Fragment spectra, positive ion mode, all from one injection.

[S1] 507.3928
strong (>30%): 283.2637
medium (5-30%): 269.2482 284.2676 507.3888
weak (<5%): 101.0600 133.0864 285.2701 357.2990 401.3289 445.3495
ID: Tentative composition C27H55O8+. tR 438 s.
Possible structures for C27H54O8 [M+H]+ (probability): CCCCCCCCCCCCCCCC(=O)OCCOCC(O)COCCOCCOCCO (in silico): 14%; something else: 86%
Assigned peaks: 507.3888 C27H55O8+ (precursor); 445.3495 C25H49O6+ (C2H6O2 lost); 357.2990 C21H41O4+; 283.2637 C18H35O2+; 269.2482 C17H33O2+

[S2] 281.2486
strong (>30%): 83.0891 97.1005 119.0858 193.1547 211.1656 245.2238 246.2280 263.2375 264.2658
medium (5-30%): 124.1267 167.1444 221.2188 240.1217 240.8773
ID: Tentative composition C18H33O2+. Much of the strong signal is not assigned to this ion. tR 440 s.

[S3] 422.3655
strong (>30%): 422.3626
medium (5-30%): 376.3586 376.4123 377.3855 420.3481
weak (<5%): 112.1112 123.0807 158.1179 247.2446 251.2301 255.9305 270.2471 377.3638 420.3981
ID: Tentative composition C26H48NO3+. tR 440 s.

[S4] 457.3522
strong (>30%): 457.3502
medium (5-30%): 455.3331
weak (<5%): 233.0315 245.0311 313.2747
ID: Tentative composition C26H49O6+. tR 441 s.

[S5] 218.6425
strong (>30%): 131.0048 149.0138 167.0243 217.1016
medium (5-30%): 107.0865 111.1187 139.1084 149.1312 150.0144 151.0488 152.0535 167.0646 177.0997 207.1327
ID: No formula scored well. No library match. tR 441 s.

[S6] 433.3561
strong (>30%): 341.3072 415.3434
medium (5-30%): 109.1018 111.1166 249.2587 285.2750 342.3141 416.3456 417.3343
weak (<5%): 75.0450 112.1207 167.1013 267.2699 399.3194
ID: [M+H]+ of C24H48O6; a weak lead is 3-(2,3-Dihydroxypropoxy)-2-hydroxypropyl stearate, CCCCCCCCCCCCCCCCCC(=O)OCC(O)COCC(O)CO or something close to it. tR 444 s.
Possible structures for C24H48O6 [M+H]+ (probability): 3-(2,3-Dihydroxypropoxy)-2-hydroxypropyl stearate, CCCCCCCCCCCCCCCCCC(=O)OCC(O)COCC(O)CO: 34%; CC(C)CCCCCCCCCCCCCCC(=O)OCC(O)COCC(O)CO: 11%; [2-(2,3-dihydroxypropoxy)-3-hydroxypropyl] octadecanoate, CCCCCCCCCCCCCCCCCC(=O)OCC(CO)OCC(O)CO: 3%; something else: 52%
Assigned peaks: 415.3434 C24H47O5+ (H2O lost); 341.3072 C21H41O3+ (C3H8O3 lost); 267.2699 C18H35O+; 111.1166 C8H15+; 109.1018 C8H13+

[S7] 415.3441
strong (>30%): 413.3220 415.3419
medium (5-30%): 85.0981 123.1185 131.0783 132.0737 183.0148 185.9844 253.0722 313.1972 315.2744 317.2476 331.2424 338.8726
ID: Tentative composition C24H47O5+. Another ion of the same compound would help confirm this. tR 444 s.

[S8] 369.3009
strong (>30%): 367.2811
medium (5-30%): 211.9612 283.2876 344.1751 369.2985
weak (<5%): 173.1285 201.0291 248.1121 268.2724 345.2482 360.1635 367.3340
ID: Tentative composition C22H41O4+. A better scan would help confirm this. tR 444 s.

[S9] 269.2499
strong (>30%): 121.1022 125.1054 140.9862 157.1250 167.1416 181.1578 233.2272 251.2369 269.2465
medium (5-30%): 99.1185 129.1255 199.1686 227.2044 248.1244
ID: Tentative composition C17H33O2+. tR 445 s.
Assigned peaks: 269.2465 C17H33O2+ (precursor); 251.2369 C17H31O+ (H2O lost); 233.2272 C17H29+ (2 H2O lost); 199.1686 C12H23O2+ (C5H10 lost); 181.1578 C12H21O+ (C5H12O lost); 167.1416 C11H19O+; 121.1022 C9H13+; 99.1185 C7H15+

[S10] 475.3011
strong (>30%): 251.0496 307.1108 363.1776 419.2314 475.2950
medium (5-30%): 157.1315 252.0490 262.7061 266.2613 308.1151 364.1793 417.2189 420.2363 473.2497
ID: C28H44O4P+; most likely C28H43O4P as [M+H]+. No structure assigned. tR 448 s.

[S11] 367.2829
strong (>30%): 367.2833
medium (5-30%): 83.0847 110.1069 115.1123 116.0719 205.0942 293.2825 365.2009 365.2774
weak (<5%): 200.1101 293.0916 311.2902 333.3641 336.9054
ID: Tentative composition C20H40NaO4+. Another ion of the same compound would help confirm this. tR 453 s.

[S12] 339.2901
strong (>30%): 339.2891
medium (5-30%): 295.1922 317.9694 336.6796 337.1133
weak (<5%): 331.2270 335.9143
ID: Tentative composition C19H40NaO3+. Another ion of the same compound would help confirm this. tR 455 s.

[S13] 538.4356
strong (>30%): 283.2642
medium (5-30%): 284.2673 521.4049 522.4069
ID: [M+NH4]+ of C28H56O8; probably CCCCCCCCCCCCCCCC(=O)OCCOCCOCCOCCOCCOCCO or a near isomer. Likely class: Fatty Acyls. tR 457 s.
Possible structures for C28H56O8 [M+NH4]+ (probability): CCCCCCCCCCCCCCCC(=O)OCCOCCOCCOCCOCCOCCO: 71%; something else: 29%
Assigned peaks: 521.4049 C28H57O8+ (NH3 lost); 283.2642 C18H35O2+

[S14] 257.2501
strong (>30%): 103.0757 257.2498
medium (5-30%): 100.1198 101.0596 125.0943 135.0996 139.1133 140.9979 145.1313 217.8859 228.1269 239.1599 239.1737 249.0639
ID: Composition C16H33O2+; not identified further. A better scan would help confirm this. tR 458 s.

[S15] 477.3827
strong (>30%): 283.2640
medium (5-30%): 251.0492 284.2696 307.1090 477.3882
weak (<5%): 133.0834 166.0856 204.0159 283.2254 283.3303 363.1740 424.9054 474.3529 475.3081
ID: [M+H]+ of C26H52O7; a weak lead is CCCCCCCCCCCCCCCC(=O)OCCOCCOCCOCCOCCO or something close to it. Likely class: Fatty Acyls. tR 458 s.
Possible structures for C26H52O7 [M+H]+ (probability): CCCCCCCCCCCCCCCC(=O)OCCOCCOCCOCCOCCO: 63%; something else: 37%
Assigned peaks: 283.2640 C18H35O2+

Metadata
Organism: Homo sapiens
Acquired on: maXis
Clinical group: healthy
Method: C18 reverse phase, ESI positive, maXis
Extract: ethanol-water 1:1
Material: facial skin swab
Title: Shiseido skin samples
